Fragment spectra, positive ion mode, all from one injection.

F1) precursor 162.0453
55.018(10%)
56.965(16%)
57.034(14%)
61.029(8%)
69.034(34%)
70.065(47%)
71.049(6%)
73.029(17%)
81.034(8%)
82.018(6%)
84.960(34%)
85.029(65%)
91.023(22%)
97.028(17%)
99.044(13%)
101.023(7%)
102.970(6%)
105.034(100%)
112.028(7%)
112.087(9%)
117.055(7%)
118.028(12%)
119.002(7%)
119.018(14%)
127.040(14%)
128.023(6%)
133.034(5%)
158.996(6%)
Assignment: Small ions: 85.029 C4H5O2+, 57.034 C3H5O+, 55.018 C3H3O+. No confident formula. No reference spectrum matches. Retention 0.3 min.

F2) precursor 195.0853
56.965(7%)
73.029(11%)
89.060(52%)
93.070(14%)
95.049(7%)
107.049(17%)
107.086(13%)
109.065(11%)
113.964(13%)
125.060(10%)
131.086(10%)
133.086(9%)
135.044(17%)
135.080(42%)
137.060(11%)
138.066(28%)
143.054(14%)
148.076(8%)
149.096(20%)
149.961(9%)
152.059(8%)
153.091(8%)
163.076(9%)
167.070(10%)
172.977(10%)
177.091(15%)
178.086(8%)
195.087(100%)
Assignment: Small ions: 149.096 C10H13O+, 131.086 C10H11+, 107.086 C8H11+, 93.070 C7H9+, 89.060 C4H9O2+, 73.029 C3H5O2+. Possible markers: 89.060 (polyethylene glycol unit). No confident formula. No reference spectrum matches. Retention 1.7 min.

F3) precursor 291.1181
71.050(5%) <C4H7O+>
81.070(6%) <C6H9+>
85.065(5%) <C5H9O+>
93.070(6%) <C7H9+>
95.049(4%) <C6H7O+>
95.085(6%) <C7H11+>
97.065(5%) <C6H9O+>
99.044(10%) <C5H7O2+>
101.060(4%) <C5H9O2+>
107.086(6%) <C8H11+>
109.065(6%) <C7H9O+>
109.101(4%) <C8H13+>
111.081(4%) <C7H11O+>
119.086(5%) <C9H11+>
121.101(5%) <C9H13+>
123.080(6%) <C8H11O+>
125.096(9%) <C8H13O+>
133.101(4%) <C10H13+>
135.080(4%) <C9H11O+>
145.101(4%) <C11H13+>
149.096(5%) <C10H13O+>
151.112(4%) <C10H15O+>
163.112(5%) <C11H15O+>
173.132(3%) <C13H17+>
209.153(5%)
237.149(4%)
273.185(5%)
291.120(100%) <C14H20NaO5+ (precursor)>
Assignment: Likely formula C14H20O5 ([M+Na]+, ion C14H20NaO5+). (p = 0.80). Retention 2.4 min.

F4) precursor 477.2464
57.034(3%)
59.050(51%) <C3H7O+>
60.053(1%)
71.049(1%)
81.070(2%)
83.049(2%)
93.070(1%)
95.085(2%)
97.101(2%)
99.044(1%)
105.033(29%) <C7H5O+>
106.037(2%)
107.085(2%)
109.101(2%)
117.091(11%) <C6H13O2+>
121.101(2%)
123.044(2%)
125.096(3%)
133.101(2%)
163.075(100%) <C10H11O2+>
164.079(11%)
217.143(3%)
227.128(3%)
239.128(8%) <C13H19O4+>
245.137(2%)
301.163(2%)
443.268(2%)
447.348(2%)
Assignment: Likely formula C13H18O4 ([2M+H]+, ion C26H37O8+). Class: Benzene and substituted derivatives. This ion alone may not settle the call. (p = 0.88). Retention 3.0 min.

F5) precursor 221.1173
55.055(9%) <C4H7+>
57.034(9%) <C3H5O+>
81.034(8%) <C5H5O+>
81.070(13%) <C6H9+>
90.977(13%)
91.054(11%) <C7H7+>
93.070(13%) <C7H9+>
95.049(13%) <C6H7O+>
95.086(12%) <C7H11+>
105.034(100%) <C7H5O+>
105.070(19%) <C8H9+>
106.037(8%)
107.086(12%) <C8H11+>
109.029(29%) <C6H5O2+>
109.101(11%) <C8H13+>
119.086(16%) <C9H11+>
121.101(10%) <C9H13+>
123.044(12%) <C7H7O2+ (C6H10O lost)>
133.101(11%) <C10H13+ (C3H4O3 lost)>
145.065(11%) <C10H9O+ (C3H8O2 lost)>
147.117(18%) <C11H15+ (C2H2O3 lost)>
157.101(10%) <C12H13+ (CH2O2 + H2O lost)>
161.096(9%) <C11H13O+ (C2H4O2 lost)>
163.075(46%) <C10H11O2+ (C3H6O lost)>
175.112(10%) <C12H15O+ (CH2O2 lost)>
193.123(12%) <C12H17O2+ (CO lost)>
203.180(16%)
221.117(15%) <C13H17O3+ (precursor)>
Assignment: Likely formula C13H16O3 ([M+H]+, ion C13H17O3+). (p = 0.84). Retention 3.0 min.

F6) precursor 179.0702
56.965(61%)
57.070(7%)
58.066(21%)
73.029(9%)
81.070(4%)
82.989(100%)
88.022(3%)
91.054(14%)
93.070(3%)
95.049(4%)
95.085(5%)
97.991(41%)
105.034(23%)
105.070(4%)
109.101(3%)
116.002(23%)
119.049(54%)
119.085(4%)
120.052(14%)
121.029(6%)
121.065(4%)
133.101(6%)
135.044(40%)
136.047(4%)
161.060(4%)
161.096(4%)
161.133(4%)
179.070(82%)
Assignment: Ion formula probably C10H11O3+. Retention 3.2 min.

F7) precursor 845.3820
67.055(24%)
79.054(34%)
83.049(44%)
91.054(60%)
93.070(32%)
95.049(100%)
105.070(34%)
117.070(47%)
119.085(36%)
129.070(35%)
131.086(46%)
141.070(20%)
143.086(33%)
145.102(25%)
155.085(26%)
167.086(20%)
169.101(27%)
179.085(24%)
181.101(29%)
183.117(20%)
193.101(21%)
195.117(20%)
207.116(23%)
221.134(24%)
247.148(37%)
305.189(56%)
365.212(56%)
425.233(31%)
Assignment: Small ions: 169.101 C13H13+, 155.085 C12H11+, 145.102 C11H13+, 143.086 C11H11+, 141.070 C11H9+, 131.086 C10H11+, 129.070 C10H9+, 119.085 C9H11+, 117.070 C9H9+, 105.070 C8H9+, 93.070 C7H9+, 91.054 C7H7+, 79.054 C6H7+, 67.055 C5H7+. Possible markers: 91.054 (benzyl or tropylium). No confident formula. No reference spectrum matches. Retention 3.7 min.

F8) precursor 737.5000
57.070(3%)
58.042(3%)
59.050(8%) <C3H7O+>
67.055(2%)
71.086(9%) <C5H11+>
73.029(21%) <C3H5O2+>
73.065(10%) <C4H9O+>
80.055(8%)
87.044(31%) <C4H7O2+>
89.060(100%) <C4H9O2+ (piece *COC(C)CO)>
90.063(3%)
102.068(4%)
113.060(2%)
117.091(6%) <C6H13O2+>
124.081(7%)
125.096(2%)
131.070(6%) <C6H11O3+>
133.086(52%) <C6H13O3+>
155.099(8%)
157.101(2%)
175.097(3%)
177.112(16%) <C8H17O4+>
199.125(7%)
221.139(8%) <C10H21O5+>
337.104(3%)
423.199(3%)
447.346(3%)
737.501(18%) <C36H74NaO13+ (precursor)>
Assignment: [M+Na]+ of C36H74O13, probably PPG (12), CC(O)COC(C)COC(C)COC(C)COC(C)COC(C)COC(C)COC(C)COC(C)COC(C)COC(C)COC(C)CO. This ion alone may not settle the call. (p = 0.79). Retention 3.9 min.

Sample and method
Sample origin: Homo sapiens
Acquired on: Q Exactive
Extract: ethanol-water (9:1)
Material: arm skin swab
Time: day 3
Method: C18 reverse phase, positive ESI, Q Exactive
